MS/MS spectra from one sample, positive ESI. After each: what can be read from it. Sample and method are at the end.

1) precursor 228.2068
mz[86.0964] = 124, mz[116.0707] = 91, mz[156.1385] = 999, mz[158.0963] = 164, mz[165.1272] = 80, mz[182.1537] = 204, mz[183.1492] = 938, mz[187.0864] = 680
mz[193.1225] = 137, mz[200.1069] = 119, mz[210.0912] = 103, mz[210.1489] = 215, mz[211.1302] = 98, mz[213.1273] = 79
Neutral losses: C2H7N to 183.1492. C12H26N3O+; most likely C12H25N3O as [M+H]+. No structure assigned. A better scan would help confirm this. Estimated probability 0.77. Retention time: 164 s.

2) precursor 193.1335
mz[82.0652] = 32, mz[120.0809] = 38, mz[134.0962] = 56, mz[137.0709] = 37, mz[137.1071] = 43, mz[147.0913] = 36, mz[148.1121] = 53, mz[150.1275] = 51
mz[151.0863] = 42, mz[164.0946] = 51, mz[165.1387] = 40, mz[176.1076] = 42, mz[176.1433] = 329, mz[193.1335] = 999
Neutral losses: NH3 to 176.1076, C3H6 to 151.0863, HNCO to 150.1275, CH3NO to 148.1121. Peaks explained: 176.1076 C11H14NO+, 151.0863 C8H11N2O+, 150.1275 C10H16N+, 148.1121 C10H14N+, 137.1071 C8H13N2+, 134.0962 C9H12N+. C11H17N2O+; most likely C11H16N2O as [M+H]+. No structure assigned. Estimated probability 0.81. Retention time: 156 s.

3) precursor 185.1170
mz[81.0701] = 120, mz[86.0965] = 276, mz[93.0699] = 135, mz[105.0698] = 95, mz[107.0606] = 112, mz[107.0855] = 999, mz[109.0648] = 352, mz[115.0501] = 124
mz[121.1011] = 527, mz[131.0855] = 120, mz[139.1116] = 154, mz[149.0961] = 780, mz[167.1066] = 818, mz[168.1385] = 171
Neutral losses: H2O to 167.1066, 2 H2O to 149.0961, CH2O2 to 139.1116, CH2O2 + H2O to 121.1011. Small ions: 121.1011 C9H13+, 109.0648 C7H9O+, 107.0855 C8H11+. Retention time: 132 s.

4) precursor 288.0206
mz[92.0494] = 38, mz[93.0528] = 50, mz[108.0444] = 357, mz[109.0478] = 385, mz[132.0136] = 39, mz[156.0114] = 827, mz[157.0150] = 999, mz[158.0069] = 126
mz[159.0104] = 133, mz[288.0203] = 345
[M+H]+ of C10H10ClN3O3S, probably Cc1onc(NS(=O)(=O)c2ccc(N)cc2)c1Cl. Estimated probability 0.73. Retention time: 136 s.
Ranked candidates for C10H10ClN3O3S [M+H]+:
  Cc1onc(NS(=O)(=O)c2ccc(N)cc2)c1Cl: 0.73
  something else: 0.27

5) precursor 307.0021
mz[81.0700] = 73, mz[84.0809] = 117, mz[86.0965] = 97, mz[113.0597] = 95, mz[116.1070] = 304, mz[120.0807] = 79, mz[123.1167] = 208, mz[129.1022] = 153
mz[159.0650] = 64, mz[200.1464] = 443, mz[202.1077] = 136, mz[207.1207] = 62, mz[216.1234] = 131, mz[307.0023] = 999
The ion is C10H9ClN4NaO2S+. This ion alone may not settle the call. Retention time: 135 s.

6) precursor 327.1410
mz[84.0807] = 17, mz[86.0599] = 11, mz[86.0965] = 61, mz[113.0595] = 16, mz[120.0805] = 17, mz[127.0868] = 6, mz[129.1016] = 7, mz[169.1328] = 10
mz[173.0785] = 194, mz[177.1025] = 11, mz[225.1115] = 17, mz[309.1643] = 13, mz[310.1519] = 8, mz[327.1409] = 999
Small ions: 120.0805 C8H10N+, 86.0965 C5H12N+, 84.0807 C5H10N+. Retention time: 156 s.

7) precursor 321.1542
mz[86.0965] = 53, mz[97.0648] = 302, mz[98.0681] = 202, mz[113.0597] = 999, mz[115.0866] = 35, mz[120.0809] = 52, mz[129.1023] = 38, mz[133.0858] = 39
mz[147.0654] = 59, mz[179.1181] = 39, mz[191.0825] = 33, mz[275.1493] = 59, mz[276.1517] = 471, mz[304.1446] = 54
Fragment formulas: 275.1493 C13H23O6+, 147.0654 C6H11O4+, 113.0597 C6H9O2+, 97.0648 C6H9O+. Tentative composition C14H25O8+. Estimated probability 0.67. Retention time: 154 s.

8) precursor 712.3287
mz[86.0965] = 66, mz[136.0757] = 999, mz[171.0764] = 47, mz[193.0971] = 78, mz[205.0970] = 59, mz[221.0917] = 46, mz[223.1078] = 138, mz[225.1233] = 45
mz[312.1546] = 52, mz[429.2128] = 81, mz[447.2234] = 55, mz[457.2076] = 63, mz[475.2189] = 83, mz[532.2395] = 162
C34H46N7O10+; most likely C34H45N7O10 as [M+H]+. No structure assigned. Estimated probability 0.88. Retention time: 139 s.
Ranked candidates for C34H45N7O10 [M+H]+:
  CC(C)CC(NC(=O)C1CCC(=O)N1)C(=O)NC(CO)C(=O)NC(Cc1ccc(O)cc1)C(=O)NCC(=O)NC(Cc1ccc(O)cc1)C(N)=O (in silico): 0.11
  CCC(C)C(NC(=O)C1CCC(=O)N1)C(=O)NC(CO)C(=O)NC(Cc1ccc(O)cc1)C(=O)NCC(=O)NC(Cc1ccc(O)cc1)C(N)=O (in silico): 0.03
  something else: 0.86

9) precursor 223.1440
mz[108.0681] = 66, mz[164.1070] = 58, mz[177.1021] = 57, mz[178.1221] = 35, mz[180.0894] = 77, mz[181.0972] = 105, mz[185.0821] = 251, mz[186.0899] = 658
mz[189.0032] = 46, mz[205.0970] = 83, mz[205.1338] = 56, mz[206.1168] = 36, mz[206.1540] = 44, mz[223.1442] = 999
Neutral losses: C3H6 to 181.0972. Fragments: 181.0972 C9H13N2O2+, 164.1070 C10H14NO+. Tentative composition C12H19N2O2+. Retention time: 133 s.

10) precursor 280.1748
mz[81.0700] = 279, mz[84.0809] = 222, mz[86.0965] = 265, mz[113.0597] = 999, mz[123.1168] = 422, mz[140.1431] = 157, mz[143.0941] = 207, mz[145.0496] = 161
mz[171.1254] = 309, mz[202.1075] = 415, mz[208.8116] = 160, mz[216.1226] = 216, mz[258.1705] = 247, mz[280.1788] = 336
Tentative composition C12H26NO6+. A better scan would help confirm this. Estimated probability 0.65. Retention time: 150 s.

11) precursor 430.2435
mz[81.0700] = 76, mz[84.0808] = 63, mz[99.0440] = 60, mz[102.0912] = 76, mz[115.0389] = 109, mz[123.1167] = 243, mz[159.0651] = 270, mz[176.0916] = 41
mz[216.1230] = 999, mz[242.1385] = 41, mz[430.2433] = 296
Main product ions: 216.1230 C10H18NO4+, 159.0651 C7H11O4+, 123.1167 C9H15+. [M+H]+ of C21H35NO8, probably COC(=O)CCC(=O)OCCN1C(C)(C)CC(OC(=O)CCC(=O)OC)CC1(C)C. Likely class: Carboxylic acids and derivatives. Estimated probability 0.78. Retention time: 144 s.
Ranked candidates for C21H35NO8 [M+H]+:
  COC(=O)CCC(=O)OCCN1C(C)(C)CC(OC(=O)CCC(=O)OC)CC1(C)C: 0.78
  something else: 0.22

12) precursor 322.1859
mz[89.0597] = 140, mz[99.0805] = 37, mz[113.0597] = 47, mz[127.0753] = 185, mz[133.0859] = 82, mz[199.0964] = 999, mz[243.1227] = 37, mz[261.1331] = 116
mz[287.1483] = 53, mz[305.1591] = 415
Neutral losses: NH3 to 305.1591. C14H28NO7+; most likely C14H24O7 as [M+NH4]+. No structure assigned. Some main peaks are unassigned, so the spectrum may be mixed. Retention time: 151 s.

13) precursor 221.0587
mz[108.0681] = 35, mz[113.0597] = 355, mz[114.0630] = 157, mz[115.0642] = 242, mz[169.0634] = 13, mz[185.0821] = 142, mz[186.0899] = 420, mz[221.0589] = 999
Neutral losses: HCl to 185.0821. Tentative composition C10H10ClN4+. Retention time: 136 s.

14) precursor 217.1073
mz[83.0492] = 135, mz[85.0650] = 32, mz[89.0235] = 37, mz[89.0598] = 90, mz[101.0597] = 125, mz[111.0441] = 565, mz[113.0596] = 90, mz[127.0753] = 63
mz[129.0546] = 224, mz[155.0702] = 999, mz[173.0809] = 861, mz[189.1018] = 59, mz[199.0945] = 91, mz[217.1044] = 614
Candidate ion formulas, none certain: C10H17O5+ 0.89. If C10H17O5+: assigned ions: 173.0809 C8H13O4+, 155.0702 C8H11O3+, 111.0441 C6H7O2+. Retention time: 132 s.

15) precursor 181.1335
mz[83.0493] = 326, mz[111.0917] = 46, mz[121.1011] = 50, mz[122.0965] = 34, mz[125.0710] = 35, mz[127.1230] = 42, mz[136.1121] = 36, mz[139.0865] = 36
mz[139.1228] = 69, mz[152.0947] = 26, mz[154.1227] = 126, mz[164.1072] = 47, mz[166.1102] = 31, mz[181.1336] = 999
Neutral losses: NH3 to 164.1072, HCN to 154.1227, C2H2O to 139.1228, CH3NO to 136.1121. C10H17N2O+; most likely C10H16N2O as [M+H]+. No structure assigned. A better scan would help confirm this. Estimated probability 0.78. Retention time: 145 s.

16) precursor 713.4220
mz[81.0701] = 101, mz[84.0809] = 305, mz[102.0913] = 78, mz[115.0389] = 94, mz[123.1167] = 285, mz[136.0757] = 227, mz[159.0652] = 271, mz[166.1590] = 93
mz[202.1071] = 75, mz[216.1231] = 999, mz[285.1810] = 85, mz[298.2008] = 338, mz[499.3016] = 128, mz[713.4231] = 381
Tentative composition C36H61N2O12+. Estimated probability 0.67. Retention time: 147 s.

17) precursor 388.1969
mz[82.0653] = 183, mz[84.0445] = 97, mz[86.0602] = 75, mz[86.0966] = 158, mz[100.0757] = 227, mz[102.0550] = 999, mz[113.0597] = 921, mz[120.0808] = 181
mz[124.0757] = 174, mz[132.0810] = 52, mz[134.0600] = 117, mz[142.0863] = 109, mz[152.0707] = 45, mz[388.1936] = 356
Small ions: 113.0597 C6H9O2+, 102.0550 C4H8NO2+, 100.0757 C5H10NO+. Candidate ion formulas, none certain: C18H30NO8+ 0.83. Retention time: 153 s.

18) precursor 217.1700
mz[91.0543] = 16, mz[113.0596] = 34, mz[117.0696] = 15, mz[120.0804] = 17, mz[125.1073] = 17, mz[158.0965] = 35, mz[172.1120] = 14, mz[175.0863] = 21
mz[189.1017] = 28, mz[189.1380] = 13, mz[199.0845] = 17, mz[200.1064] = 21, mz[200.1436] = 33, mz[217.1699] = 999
Neutral losses: NH3 to 200.1436, C2H4 to 189.1380, C2H7N to 172.1120, C3H9N to 158.0965. C14H21N2+; most likely C14H20N2 as [M+H]+. No structure assigned. Estimated probability 0.73. Retention time: 148 s.

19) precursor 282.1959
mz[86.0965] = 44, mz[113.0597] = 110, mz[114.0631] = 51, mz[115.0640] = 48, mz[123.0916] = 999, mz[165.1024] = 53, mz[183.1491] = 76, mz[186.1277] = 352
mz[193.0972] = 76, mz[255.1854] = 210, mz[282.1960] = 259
Neutral losses: HCN to 255.1854. The ion is C18H24N3+. A better scan would help confirm this. Estimated probability 0.93. Retention time: 147 s.

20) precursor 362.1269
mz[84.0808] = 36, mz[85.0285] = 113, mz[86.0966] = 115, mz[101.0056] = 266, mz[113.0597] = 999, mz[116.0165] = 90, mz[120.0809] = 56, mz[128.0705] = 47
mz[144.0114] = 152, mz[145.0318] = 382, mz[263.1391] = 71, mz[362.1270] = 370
Small ions: 113.0597 C6H9O2+, 86.0966 C5H12N+, 85.0285 C4H5O2+. Retention time: 141 s.

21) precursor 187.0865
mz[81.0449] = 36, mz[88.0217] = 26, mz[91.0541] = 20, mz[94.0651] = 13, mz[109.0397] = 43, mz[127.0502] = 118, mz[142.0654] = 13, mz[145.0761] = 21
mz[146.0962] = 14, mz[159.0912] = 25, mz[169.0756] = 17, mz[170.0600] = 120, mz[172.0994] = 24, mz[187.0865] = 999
Neutral losses: NH3 to 170.0600, CO to 159.0912, C2H2O to 145.0761, C6H6 to 109.0397. C11H11N2O+; most likely C11H10N2O as [M+H]+. No structure assigned. Estimated probability 0.84. Retention time: 142 s.

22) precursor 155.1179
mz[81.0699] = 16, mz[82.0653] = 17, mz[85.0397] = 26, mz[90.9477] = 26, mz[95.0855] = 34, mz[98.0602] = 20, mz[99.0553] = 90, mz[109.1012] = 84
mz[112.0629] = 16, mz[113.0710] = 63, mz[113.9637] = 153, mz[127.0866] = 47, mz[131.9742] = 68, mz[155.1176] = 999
Neutral losses: C2H4 to 127.0866, C3H6 to 113.0710, C4H8 to 99.0553. The ion is C8H15N2O+. This ion alone may not settle the call. Retention time: 152 s.

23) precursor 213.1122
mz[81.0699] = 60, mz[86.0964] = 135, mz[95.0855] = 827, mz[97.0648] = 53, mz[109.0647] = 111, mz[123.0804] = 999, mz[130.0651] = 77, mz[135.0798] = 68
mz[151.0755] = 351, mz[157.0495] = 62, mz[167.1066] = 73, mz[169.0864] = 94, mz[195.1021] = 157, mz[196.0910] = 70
Neutral losses: H2O to 195.1021. Small ions: 123.0804 C8H11O+, 109.0647 C7H9O+, 95.0855 C7H11+. Retention time: 161 s.

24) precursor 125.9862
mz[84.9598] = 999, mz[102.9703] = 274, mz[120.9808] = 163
Probably not a sample metabolite as such: calcium adduct ion, CaC3H4NO2+. Estimated probability 0.65. Retention time: 160 s.

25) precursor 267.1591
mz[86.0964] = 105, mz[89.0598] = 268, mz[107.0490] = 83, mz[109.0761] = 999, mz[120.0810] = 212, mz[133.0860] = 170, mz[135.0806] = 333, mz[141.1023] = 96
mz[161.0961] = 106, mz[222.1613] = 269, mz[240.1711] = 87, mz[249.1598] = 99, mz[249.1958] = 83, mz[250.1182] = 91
Small ions: 135.0806 C9H11O+, 109.0761 C6H9N2+, 89.0598 C4H9O2+. Retention time: 153 s.

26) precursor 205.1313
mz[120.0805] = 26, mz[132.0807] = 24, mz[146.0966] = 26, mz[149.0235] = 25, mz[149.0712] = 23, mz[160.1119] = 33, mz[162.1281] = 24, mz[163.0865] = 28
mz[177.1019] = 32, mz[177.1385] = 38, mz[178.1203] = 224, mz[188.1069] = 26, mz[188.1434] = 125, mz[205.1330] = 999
Neutral losses: HCN to 178.1203. Retention time: 163 s.

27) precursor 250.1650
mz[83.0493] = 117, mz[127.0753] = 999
C11H24NO5+; most likely C11H20O5 as [M+NH4]+. No structure assigned. Estimated probability 0.80. Retention time: 150 s.
Ranked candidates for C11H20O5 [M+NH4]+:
  2-[2-(2-hydroxyethoxy)ethoxy]ethyl 3-methylbut-2-enoate, CC(C)=CC(=O)OCCOCCOCCO: 0.18
  2-[2-(2-hydroxyethoxy)ethoxy]ethyl 2-methylbut-2-enoate, CC=C(C)C(=O)OCCOCCOCCO: 0.11
  something else: 0.71

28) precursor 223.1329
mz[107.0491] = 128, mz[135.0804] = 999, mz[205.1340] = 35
C13H19O3+; most likely C13H18O3 as [M+H]+. No structure assigned. A better scan would help confirm this. Estimated probability 0.78. Retention time: 143 s.

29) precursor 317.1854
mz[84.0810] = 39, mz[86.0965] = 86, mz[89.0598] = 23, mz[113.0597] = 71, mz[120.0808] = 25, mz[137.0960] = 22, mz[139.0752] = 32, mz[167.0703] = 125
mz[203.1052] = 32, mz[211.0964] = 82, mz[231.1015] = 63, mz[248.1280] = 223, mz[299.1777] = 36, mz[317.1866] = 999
C18H25N2O3+; most likely C18H24N2O3 as [M+H]+. No structure assigned. A better scan would help confirm this. Estimated probability 0.72. Retention time: 145 s.

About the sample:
Species: Homo sapiens
Mass spectrometer: Q Exactive
Preparation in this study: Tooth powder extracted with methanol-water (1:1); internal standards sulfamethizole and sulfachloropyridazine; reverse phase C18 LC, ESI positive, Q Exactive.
Clinical group: no disease reported
Method: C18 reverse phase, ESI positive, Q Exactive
Material: tooth powder
Extract: methanol-water (1:1)
Study: phase2 1000 teeth
Keywords: Teeth, Stains
Accession: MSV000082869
